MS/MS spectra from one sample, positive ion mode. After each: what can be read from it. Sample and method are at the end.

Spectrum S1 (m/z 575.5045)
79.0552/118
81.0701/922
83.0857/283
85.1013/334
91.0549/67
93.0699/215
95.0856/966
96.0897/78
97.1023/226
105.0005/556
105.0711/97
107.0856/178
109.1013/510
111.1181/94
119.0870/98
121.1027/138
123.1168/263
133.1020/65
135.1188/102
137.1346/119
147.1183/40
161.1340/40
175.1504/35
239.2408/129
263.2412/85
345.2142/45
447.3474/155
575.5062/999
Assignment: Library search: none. No confident formula. Low-mass fragments fit 123.1168 C9H15+, 109.1013 C8H13+, 107.0856 C8H11+, 95.0856 C7H11+, 93.0699 C7H9+, 85.1013 C6H13+, 83.0857 C6H11+, 81.0701 C6H9+. Retention time: 6.7 min.

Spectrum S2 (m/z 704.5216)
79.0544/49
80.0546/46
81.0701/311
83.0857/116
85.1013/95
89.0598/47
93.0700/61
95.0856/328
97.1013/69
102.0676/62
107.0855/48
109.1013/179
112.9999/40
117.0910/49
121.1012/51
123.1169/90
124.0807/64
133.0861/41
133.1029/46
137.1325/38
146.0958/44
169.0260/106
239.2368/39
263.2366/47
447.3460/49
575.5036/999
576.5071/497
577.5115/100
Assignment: Assigned ions: 575.5036 C37H67O4+, 95.0856 C7H11+. Ion C38H75NO8P+, likely [M+NH4]+ of C38H71O8P; structure open. Likely class: Glycerophospholipids. Confidence 0.96. Retention time: 6.5 min.
Candidates for C38H71O8P [M+NH4]+, with the chance of each: CCCCCC=CCC=CCCCCCCCC(=O)OC(COC(=O)CCCCCCCCCCCCCCC)COP(=O)(O)OC (30%); CCCCCC=CCC=CCCCCCCCC(=O)OCC(COP(=O)(O)OC)OC(=O)CCCCCCCCCCCCCCC (in silico) (4%); something else (66%)

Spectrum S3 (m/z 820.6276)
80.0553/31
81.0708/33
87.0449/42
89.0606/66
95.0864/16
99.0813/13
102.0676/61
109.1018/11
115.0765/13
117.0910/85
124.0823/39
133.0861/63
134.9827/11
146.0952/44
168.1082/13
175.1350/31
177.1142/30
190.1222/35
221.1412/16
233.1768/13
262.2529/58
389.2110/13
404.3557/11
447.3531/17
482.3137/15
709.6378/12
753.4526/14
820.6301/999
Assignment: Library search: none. No confident formula. Low-mass fragments fit 133.0861 C6H13O3+, 109.1018 C8H13+, 99.0813 C6H11O+, 95.0864 C7H11+, 89.0606 C4H9O2+, 87.0449 C4H7O2+, 81.0708 C6H9+. Retention time: 6.6 min.

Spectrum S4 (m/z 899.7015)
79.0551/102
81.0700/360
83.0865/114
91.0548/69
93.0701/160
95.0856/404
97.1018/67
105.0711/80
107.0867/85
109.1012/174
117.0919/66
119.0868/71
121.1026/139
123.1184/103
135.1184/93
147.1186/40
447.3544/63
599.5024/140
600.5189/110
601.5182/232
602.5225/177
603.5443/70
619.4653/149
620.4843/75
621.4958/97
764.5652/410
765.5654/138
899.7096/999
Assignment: Tentative composition C57H94NaO6+. What was isolated is the M+2 isotope of that ion. Confidence 0.68. Retention time: 6.8 min.

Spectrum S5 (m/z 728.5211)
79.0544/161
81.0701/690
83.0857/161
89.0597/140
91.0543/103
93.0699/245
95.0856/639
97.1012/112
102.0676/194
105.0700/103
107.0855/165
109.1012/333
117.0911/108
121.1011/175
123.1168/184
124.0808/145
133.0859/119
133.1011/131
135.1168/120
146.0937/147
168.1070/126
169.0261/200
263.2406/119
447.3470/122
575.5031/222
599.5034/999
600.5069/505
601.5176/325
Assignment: Fragments: 599.5034 C39H67O4+, 109.1012 C8H13+, 95.0856 C7H11+, 81.0701 C6H9+. [M+NH4]+ of C40H71O8P; probably CCCCCC=CCC=CCCCCCCCC(=O)OCC(COP(=O)(O)OC)OC(=O)CCCCCCCC=CCC=CCCCCC or a near isomer. Confidence 0.70. Retention time: 6.6 min.
Candidates for C40H71O8P [M+NH4]+, with the chance of each: CCCCCC=CCC=CCCCCCCCC(=O)OCC(COP(=O)(O)OC)OC(=O)CCCCCCCC=CCC=CCCCCC (70%); CCC=CCC=CCC=CCCCCCCCCCC(=O)OC(COC(=O)CCCCCCCC=CCCCCCC)COP(=O)(O)OC (3%); something else (27%)

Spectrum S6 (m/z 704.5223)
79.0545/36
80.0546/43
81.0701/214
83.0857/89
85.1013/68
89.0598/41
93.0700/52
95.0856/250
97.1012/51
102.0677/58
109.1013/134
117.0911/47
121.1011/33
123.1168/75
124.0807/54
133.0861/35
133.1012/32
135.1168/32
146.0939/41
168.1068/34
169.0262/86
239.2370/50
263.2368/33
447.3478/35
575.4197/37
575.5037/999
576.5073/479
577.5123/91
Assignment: Assigned ions: 575.5037 C37H67O4+, 109.1013 C8H13+, 95.0856 C7H11+, 81.0701 C6H9+. Ion C38H75NO8P+, likely [M+NH4]+ of C38H71O8P; structure open. Confidence 0.95. Retention time: 6.4 min.
Candidates for C38H71O8P [M+NH4]+, with the chance of each: CCCCCC=CCC=CCCCCCCCC(=O)OC(COC(=O)CCCCCCCCCCCCCCC)COP(=O)(O)OC (30%); CCCCCC=CCC=CCCCCCCCC(=O)OCC(COP(=O)(O)OC)OC(=O)CCCCCCCCCCCCCCC (in silico) (4%); something else (66%)

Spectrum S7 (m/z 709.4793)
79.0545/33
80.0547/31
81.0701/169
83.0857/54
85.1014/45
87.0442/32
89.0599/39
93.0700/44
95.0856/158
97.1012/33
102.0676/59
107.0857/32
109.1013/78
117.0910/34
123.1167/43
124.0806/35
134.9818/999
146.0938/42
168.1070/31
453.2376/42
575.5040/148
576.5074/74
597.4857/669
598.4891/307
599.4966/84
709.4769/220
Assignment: Fragment formulas: 134.9818 CH5NaO4P+, 109.1013 C8H13+, 95.0856 C7H11+, 81.0701 C6H9+. [M+Na]+ of C38H71O8P; a weak lead is CCCCCC=CCC=CCCCCCCCCCC(=O)OC(COC(=O)CCCCCCCCCCCCC)COP(=O)(O)OC or something close to it. Confidence 0.52. Retention time: 6.6 min.
Candidates for C38H71O8P [M+Na]+, with the chance of each: CCCCCC=CCC=CCCCCCCCC(=O)OC(COC(=O)CCCCCCCCCCCCCCC)COP(=O)(O)OC (21%); CCCC=CCC=CCCCCCCCC(=O)OC(COC(=O)CCCCCCCCCCCCCCCCC)COP(=O)(O)OC (4%); CCCCCC=CCC=CCCCCCCCCCC(=O)OC(COC(=O)CCCCCCCCCCCCC)COP(=O)(O)OC (3%); CCCCCCC=CCC=CCCCCCCCC(=O)OC(COC(=O)CCCCCCCCCCCCCC)COP(=O)(O)OC (3%); something else (69%)

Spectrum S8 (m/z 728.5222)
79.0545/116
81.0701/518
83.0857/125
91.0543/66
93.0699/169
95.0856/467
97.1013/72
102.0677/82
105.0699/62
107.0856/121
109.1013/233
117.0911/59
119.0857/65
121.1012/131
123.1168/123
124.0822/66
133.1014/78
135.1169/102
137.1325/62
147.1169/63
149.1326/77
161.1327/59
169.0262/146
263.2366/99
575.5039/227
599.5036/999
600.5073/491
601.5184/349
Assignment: Main product ions: 599.5036 C39H67O4+, 95.0856 C7H11+, 81.0701 C6H9+. [M+NH4]+ of C40H71O8P; probably CCCCCC=CCC=CCCCCCCCC(=O)OCC(COP(=O)(O)OC)OC(=O)CCCCCCCC=CCC=CCCCCC or a near isomer. Confidence 0.71. Retention time: 6.7 min.
Candidates for C40H71O8P [M+NH4]+, with the chance of each: CCCCCC=CCC=CCCCCCCCC(=O)OCC(COP(=O)(O)OC)OC(=O)CCCCCCCC=CCC=CCCCCC (71%); CCC=CCC=CCC=CCCCCCCCCCC(=O)OC(COC(=O)CCCCCCCC=CCCCCCC)COP(=O)(O)OC (3%); something else (26%)

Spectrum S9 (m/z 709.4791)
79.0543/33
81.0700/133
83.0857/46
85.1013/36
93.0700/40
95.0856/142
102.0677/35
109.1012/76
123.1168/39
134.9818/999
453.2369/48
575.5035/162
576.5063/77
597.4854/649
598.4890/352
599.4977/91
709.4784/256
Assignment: Assigned ions: 134.9818 CH5NaO4P+, 95.0856 C7H11+, 81.0700 C6H9+. [M+Na]+ of C38H71O8P; a weak lead is CCCCCC=CCC=CCCCCCCCCCC(=O)OC(COC(=O)CCCCCCCCCCCCC)COP(=O)(O)OC or something close to it. Confidence 0.52. Retention time: 6.7 min.
Candidates for C38H71O8P [M+Na]+, with the chance of each: CCCCCC=CCC=CCCCCCCCC(=O)OC(COC(=O)CCCCCCCCCCCCCCC)COP(=O)(O)OC (21%); CCCC=CCC=CCCCCCCCC(=O)OC(COC(=O)CCCCCCCCCCCCCCCCC)COP(=O)(O)OC (4%); CCCCCC=CCC=CCCCCCCCCCC(=O)OC(COC(=O)CCCCCCCCCCCCC)COP(=O)(O)OC (3%); CCCCCCC=CCC=CCCCCCCCC(=O)OC(COC(=O)CCCCCCCCCCCCCC)COP(=O)(O)OC (3%); something else (69%)

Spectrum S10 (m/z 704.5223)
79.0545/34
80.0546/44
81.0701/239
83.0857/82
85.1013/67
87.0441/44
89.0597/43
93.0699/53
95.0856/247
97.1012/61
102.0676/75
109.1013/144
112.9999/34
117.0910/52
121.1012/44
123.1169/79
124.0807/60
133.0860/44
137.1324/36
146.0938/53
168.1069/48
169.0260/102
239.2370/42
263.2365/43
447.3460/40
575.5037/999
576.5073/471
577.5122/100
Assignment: Fragment formulas: 575.5037 C37H67O4+, 109.1013 C8H13+, 95.0856 C7H11+, 81.0701 C6H9+. Ion C38H75NO8P+, likely [M+NH4]+ of C38H71O8P; structure open. Likely class: Glycerophospholipids. Confidence 0.95. Retention time: 6.6 min.
Candidates for C38H71O8P [M+NH4]+, with the chance of each: CCCCCC=CCC=CCCCCCCCC(=O)OC(COC(=O)CCCCCCCCCCCCCCC)COP(=O)(O)OC (30%); CCCCCC=CCC=CCCCCCCCC(=O)OCC(COP(=O)(O)OC)OC(=O)CCCCCCCCCCCCCCC (in silico) (4%); something else (66%)

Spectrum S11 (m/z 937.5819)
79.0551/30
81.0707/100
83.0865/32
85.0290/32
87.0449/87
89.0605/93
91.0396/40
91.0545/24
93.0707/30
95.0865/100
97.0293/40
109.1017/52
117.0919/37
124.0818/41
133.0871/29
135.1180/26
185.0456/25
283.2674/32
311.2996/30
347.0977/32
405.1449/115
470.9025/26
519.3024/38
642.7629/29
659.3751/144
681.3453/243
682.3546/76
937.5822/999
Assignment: Tentative composition C49H87NaO13P+. This scan alone may not settle the call. Confidence 0.79. Retention time: 6.7 min.

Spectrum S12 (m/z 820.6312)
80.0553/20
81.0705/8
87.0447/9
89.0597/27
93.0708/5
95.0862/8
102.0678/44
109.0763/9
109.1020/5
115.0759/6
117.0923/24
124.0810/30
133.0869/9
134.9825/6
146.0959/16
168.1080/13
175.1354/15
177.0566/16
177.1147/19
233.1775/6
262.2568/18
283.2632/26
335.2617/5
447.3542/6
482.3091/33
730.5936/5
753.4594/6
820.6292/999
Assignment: Probably HexCer 40:2;O3, C46H87NO9, as [M+Na]+. This ion alone may not settle the call. Confidence 0.82. Retention time: 6.5 min.

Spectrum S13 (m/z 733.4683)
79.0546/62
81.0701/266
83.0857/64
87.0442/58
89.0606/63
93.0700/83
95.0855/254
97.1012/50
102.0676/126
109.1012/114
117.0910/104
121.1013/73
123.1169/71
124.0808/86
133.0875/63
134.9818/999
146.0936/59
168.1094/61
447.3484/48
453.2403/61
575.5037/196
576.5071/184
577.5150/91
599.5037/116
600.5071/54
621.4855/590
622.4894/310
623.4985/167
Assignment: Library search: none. No confident formula. Low-mass fragments fit 123.1169 C9H15+, 121.1013 C9H13+, 109.1012 C8H13+, 95.0855 C7H11+, 93.0700 C7H9+, 89.0606 C4H9O2+, 83.0857 C6H11+, 81.0701 C6H9+. Retention time: 6.5 min.

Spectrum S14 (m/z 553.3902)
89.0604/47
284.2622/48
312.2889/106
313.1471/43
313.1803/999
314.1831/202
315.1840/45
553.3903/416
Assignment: Tentative composition C30H58NaO5S+. Confidence 0.71. Retention time: 6.7 min.
Candidates for C30H58O5S [M+Na]+, with the chance of each: Didodecyl 3,3'-sulphinylbispropionate, CCCCCCCCCCCCOC(=O)CC[S+]([O-])CCC(=O)OCCCCCCCCCCCC (37%); something else (63%)

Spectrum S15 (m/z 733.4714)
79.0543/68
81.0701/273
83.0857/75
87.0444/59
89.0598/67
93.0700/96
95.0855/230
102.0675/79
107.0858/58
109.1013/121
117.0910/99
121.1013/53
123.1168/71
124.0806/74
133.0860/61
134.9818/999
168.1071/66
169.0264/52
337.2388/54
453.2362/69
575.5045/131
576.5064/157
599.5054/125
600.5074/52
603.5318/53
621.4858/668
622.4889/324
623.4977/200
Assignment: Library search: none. No confident formula. Low-mass fragments fit 123.1168 C9H15+, 109.1013 C8H13+, 95.0855 C7H11+, 93.0700 C7H9+, 89.0598 C4H9O2+, 83.0857 C6H11+, 81.0701 C6H9+, 79.0543 C6H7+. Retention time: 6.6 min.

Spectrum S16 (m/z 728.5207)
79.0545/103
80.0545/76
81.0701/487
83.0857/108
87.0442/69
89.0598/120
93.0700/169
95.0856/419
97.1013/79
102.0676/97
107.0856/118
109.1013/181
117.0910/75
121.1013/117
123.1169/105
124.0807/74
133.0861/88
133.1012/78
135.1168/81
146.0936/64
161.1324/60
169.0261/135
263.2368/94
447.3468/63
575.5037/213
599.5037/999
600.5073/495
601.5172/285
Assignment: Assigned ions: 599.5037 C39H67O4+, 95.0856 C7H11+, 81.0701 C6H9+. [M+NH4]+ of C40H71O8P; probably CCCCCC=CCC=CCCCCCCCC(=O)OCC(COP(=O)(O)OC)OC(=O)CCCCCCCC=CCC=CCCCCC or a near isomer. Confidence 0.71. Retention time: 6.5 min.
Candidates for C40H71O8P [M+NH4]+, with the chance of each: CCCCCC=CCC=CCCCCCCCC(=O)OCC(COP(=O)(O)OC)OC(=O)CCCCCCCC=CCC=CCCCCC (71%); CCC=CCC=CCC=CCCCCCCCCCC(=O)OC(COC(=O)CCCCCCCC=CCCCCCC)COP(=O)(O)OC (3%); something else (26%)

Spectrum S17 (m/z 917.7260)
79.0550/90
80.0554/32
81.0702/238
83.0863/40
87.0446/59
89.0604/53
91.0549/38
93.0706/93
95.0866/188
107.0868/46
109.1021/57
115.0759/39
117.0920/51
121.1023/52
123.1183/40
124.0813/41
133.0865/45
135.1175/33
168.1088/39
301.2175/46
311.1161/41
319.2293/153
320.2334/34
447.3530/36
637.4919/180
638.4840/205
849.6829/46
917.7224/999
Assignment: Tentative composition C57H98NaO7+. This scan alone may not settle the call. Retention time: 6.7 min.

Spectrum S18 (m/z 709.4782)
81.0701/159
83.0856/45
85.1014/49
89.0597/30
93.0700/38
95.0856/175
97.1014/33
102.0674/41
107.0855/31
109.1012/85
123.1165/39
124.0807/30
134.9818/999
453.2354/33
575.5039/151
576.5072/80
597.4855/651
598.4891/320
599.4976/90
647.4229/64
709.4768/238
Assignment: Assigned ions: 134.9818 CH5NaO4P+, 95.0856 C7H11+, 81.0701 C6H9+. [M+Na]+ of C38H71O8P; a weak lead is CCCCCC=CCC=CCCCCCCCCCC(=O)OC(COC(=O)CCCCCCCCCCCCC)COP(=O)(O)OC or something close to it. Likely class: Glycerophospholipids. Confidence 0.52. Retention time: 6.5 min.
Candidates for C38H71O8P [M+Na]+, with the chance of each: CCCCCC=CCC=CCCCCCCCC(=O)OC(COC(=O)CCCCCCCCCCCCCCC)COP(=O)(O)OC (21%); CCCC=CCC=CCCCCCCCC(=O)OC(COC(=O)CCCCCCCCCCCCCCCCC)COP(=O)(O)OC (4%); CCCCCC=CCC=CCCCCCCCCCC(=O)OC(COC(=O)CCCCCCCCCCCCC)COP(=O)(O)OC (3%); CCCCCCC=CCC=CCCCCCCCC(=O)OC(COC(=O)CCCCCCCCCCCCCC)COP(=O)(O)OC (3%); something else (69%)

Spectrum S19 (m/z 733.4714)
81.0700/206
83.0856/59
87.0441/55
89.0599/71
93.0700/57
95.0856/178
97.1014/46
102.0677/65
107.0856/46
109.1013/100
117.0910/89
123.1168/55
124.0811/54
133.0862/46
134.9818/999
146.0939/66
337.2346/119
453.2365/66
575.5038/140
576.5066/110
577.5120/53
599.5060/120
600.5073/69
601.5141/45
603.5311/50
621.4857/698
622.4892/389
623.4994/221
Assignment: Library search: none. No confident formula. Low-mass fragments fit 123.1168 C9H15+, 109.1013 C8H13+, 95.0856 C7H11+, 93.0700 C7H9+, 89.0599 C4H9O2+, 87.0441 C4H7O2+, 83.0856 C6H11+, 81.0700 C6H9+. Retention time: 6.7 min.

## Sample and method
Sample origin: Zea mays with Bacillus subtilis
Mass spectrometer: Q-Exactive
Preparation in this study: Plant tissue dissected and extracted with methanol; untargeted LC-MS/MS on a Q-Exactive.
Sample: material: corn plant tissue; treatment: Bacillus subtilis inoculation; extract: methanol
Dataset: Corn-Bacillus Interaction V
